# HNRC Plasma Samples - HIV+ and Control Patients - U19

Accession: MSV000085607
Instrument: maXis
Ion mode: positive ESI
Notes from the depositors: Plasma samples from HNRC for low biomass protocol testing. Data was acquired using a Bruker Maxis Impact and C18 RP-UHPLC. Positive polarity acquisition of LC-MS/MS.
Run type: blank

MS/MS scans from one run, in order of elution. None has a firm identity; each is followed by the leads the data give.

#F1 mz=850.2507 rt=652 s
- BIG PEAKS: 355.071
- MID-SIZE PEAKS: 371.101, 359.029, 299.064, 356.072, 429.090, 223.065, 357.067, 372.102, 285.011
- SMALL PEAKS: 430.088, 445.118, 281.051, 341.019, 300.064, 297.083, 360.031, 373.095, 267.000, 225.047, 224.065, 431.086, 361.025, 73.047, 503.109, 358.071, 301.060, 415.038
Likely siloxane background ion. Confidence 0.95.

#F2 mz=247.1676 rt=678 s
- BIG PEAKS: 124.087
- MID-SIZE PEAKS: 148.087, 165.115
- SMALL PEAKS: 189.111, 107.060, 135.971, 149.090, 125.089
Best ion formula, uncertain: C12H19N6+. Confidence 0.74.
Assigned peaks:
  148.087 = C8H10N3+
  124.087 = C6H10N3+
  107.060 = C6H7N2+

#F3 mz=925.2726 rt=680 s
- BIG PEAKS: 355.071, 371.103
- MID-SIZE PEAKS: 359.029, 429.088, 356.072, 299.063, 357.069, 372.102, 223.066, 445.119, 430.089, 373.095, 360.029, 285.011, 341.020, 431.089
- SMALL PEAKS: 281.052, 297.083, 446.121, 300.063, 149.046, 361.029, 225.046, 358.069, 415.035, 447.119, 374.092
Likely siloxane background ion. Confidence 0.95.

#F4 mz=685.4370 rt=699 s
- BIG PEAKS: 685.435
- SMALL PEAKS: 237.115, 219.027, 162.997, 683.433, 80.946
Composition C42H63NaO4P+; not identified further. Another ion of the same compound would help confirm this.

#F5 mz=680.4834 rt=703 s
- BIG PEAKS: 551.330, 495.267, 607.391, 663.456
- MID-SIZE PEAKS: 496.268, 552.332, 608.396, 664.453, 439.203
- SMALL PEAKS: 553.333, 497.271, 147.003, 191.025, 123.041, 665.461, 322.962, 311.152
[M+NH4]+ of C42H63O4P, probably Tris(2,4-di-tert-butylphenyl)phosphate, CC(C)(C)c1ccc(OP(=O)(Oc2ccc(C(C)(C)C)cc2C(C)(C)C)Oc2ccc(C(C)(C)C)cc2C(C)(C)C)c(C(C)(C)C)c1. Likely class: Organic phosphoric acids and derivatives. Confidence 0.80.
Candidates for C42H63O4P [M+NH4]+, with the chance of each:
  80% Tris(2,4-di-tert-butylphenyl)phosphate, CC(C)(C)c1ccc(OP(=O)(Oc2ccc(C(C)(C)C)cc2C(C)(C)C)Oc2ccc(C(C)(C)C)cc2C(C)(C)C)c(C(C)(C)C)c1
  20% other
Assigned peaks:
  663.456 = C42H64O4P+
  607.391 = C38H56O4P+
  551.330 = C34H48O4P+
  495.267 = C30H40O4P+
  439.203 = C26H32O4P+

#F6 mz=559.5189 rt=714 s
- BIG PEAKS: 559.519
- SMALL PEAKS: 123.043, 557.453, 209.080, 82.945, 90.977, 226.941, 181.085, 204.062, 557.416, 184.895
Composition C34H68N2NaO2+; not identified further. Another ion of the same compound would help confirm this.

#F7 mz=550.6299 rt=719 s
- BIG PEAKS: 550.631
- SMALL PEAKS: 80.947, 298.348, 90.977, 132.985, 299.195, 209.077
Likely inorganic or metal-containing ion. Confidence 0.80.

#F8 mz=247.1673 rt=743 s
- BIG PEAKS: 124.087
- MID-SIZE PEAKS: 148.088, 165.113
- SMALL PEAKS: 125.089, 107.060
Best ion formula, uncertain: C12H19N6+. Confidence 0.74.
Assigned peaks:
  165.113 = C8H13N4+
  124.087 = C6H10N3+
  107.060 = C6H7N2+

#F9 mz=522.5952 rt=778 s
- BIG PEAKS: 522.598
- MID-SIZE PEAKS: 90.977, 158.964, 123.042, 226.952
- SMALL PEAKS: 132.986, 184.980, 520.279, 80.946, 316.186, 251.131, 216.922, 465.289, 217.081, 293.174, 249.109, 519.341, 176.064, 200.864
Best ion formula, uncertain: C36H76N+. A better scan would help confirm this.

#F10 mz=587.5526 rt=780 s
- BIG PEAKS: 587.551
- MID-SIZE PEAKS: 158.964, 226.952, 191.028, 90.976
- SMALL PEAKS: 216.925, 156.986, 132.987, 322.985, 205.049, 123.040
Likely inorganic or metal-containing ion. Confidence 0.80.

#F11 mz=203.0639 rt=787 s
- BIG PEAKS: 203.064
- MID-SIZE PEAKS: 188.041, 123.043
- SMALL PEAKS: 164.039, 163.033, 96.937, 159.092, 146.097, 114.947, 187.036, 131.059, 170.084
Best ion formula, uncertain: C11H11N2S+. The call may need more than this one scan. Confidence 0.84.
Candidates, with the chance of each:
  20% 1,6-dimethyl-[1,3]thiazolo[3,2-a]benzimidazole, Cc1ccc2c(c1)nc1scc(C)n12 as [M+H]+
  11% 1,4-dimethyl-[1,3]thiazolo[3,2-a]benzimidazol-4-ium, Cc1csc2n1c1ccccc1[n+]2C as [M]+
  7% Cc1ccc2nc3scc(C)n3c2c1 as [M+H]+ (in silico)
  62% other
Assigned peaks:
  203.064 = C11H11N2S+ precursor
  188.041 = C10H8N2S+•
  170.084 = C11H10N2+•
  164.039 = C8H8N2S+•
  163.033 = C8H7N2S+
  159.092 = C10H11N2+

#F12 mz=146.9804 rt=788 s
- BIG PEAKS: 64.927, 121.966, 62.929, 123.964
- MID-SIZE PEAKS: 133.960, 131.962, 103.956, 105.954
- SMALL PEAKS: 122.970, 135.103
Likely inorganic or metal-containing ion. Confidence 0.80.

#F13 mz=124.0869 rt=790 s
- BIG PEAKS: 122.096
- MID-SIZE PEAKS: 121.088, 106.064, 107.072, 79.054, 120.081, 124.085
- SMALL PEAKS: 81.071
Composition C6H10N3+; not identified further. May be an in-source fragment. Some main peaks are unassigned, so the spectrum may be mixed.

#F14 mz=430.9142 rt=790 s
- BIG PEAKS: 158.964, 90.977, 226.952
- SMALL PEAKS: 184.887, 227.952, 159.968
Reads as salt cluster ion (C6H6O12Na7+). Confidence 0.84.

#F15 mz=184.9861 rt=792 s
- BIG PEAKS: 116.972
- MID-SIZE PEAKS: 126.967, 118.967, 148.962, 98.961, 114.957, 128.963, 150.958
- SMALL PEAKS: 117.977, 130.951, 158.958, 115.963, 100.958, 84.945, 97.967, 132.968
Likely inorganic or metal-containing ion. Confidence 0.80.

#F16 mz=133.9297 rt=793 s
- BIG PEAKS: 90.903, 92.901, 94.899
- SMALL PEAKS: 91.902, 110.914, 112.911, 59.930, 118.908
Likely inorganic or metal-containing ion. Confidence 0.80.

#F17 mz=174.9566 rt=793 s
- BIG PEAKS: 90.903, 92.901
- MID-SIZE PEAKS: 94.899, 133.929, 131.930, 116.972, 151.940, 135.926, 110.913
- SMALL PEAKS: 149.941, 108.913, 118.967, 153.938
Likely inorganic or metal-containing ion. Confidence 0.80.

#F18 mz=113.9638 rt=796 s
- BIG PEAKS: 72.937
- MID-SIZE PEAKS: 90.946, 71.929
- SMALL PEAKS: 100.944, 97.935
Likely inorganic or metal-containing ion. Confidence 0.80.

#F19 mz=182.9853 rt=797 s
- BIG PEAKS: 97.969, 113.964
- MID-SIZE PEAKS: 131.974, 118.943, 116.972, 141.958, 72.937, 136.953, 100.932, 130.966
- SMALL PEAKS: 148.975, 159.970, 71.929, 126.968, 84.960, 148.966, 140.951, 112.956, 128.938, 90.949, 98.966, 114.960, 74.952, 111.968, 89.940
Likely inorganic or metal-containing ion. Confidence 0.80.
